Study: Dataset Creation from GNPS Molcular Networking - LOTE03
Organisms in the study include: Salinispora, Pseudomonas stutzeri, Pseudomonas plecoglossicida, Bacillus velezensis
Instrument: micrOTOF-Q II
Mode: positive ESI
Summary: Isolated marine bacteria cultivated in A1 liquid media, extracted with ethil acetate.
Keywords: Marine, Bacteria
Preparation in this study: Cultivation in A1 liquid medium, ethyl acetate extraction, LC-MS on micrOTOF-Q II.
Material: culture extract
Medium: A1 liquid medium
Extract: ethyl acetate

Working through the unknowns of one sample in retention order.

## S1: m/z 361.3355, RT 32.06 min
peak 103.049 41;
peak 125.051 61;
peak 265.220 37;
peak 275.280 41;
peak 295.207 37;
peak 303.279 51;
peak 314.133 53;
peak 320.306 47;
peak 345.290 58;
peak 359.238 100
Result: Low-mass fragments fit 103.049 C3H7N2O2+.

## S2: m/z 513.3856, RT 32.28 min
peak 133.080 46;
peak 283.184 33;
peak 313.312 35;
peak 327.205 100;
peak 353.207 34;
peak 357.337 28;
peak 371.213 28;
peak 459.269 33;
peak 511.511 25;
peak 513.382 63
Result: No confident match or formula.

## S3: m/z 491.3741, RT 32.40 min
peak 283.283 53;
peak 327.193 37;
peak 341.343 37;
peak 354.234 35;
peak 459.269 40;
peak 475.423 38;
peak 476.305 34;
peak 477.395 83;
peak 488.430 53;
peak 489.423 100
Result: Best ion formula, uncertain: C30H51O5+. Much of the strong signal is not assigned to this ion.

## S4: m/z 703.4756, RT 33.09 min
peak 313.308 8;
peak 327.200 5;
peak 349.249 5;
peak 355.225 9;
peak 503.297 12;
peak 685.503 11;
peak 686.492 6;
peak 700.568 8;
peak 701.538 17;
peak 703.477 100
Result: Best ion formula, uncertain: C36H72KO10+. Another ion of the same compound would help confirm this.

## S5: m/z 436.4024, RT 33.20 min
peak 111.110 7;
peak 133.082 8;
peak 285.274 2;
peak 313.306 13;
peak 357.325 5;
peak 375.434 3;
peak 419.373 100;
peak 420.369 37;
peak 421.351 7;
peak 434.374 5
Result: No annotation.

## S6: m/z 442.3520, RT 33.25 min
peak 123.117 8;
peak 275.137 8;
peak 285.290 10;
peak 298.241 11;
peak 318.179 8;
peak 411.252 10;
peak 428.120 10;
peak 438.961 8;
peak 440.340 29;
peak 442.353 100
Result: Low-mass fragments fit 123.117 C9H15+.

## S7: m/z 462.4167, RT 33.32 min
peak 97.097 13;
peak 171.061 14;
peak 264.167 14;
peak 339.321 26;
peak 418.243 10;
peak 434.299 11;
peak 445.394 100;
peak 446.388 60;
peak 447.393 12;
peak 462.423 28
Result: No confident match or formula.

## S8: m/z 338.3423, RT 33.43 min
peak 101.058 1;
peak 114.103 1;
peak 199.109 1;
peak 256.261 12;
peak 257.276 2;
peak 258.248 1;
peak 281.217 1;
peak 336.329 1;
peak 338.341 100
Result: Best ion formula, uncertain: C22H44NO+.

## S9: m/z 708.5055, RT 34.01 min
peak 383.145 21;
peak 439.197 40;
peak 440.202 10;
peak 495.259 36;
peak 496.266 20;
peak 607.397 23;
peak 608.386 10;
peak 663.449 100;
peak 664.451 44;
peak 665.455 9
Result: Formula candidates: C40H70NO9+ (score 0.51, explains 78%). The first would be C40H69NO9 as [M+H]+. Under C40H70NO9+: fragment formulas: 663.449 C38H63O9+, 495.259 C26H39O9+, 439.197 C22H31O9+. Neutral losses: C2H7N to 663.449.

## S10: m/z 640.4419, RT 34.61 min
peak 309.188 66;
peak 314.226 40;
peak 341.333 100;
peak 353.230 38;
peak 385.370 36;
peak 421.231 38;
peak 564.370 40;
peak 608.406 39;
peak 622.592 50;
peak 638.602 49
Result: Best ion formula, uncertain: C35H62NO9+.

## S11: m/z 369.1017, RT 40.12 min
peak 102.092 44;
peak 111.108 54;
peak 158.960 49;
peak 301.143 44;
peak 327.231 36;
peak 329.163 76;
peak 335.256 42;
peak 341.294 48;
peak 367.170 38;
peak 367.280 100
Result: Low-mass fragments fit 102.092 C5H12NO+.

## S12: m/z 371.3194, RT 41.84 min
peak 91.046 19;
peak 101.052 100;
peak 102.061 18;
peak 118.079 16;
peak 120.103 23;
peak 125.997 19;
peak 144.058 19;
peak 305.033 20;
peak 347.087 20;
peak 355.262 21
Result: Low-mass fragments fit 120.103 C5H14NO2+.

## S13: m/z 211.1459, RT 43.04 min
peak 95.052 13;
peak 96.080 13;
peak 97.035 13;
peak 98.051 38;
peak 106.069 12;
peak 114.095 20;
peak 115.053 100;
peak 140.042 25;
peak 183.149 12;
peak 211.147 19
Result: Unassigned.
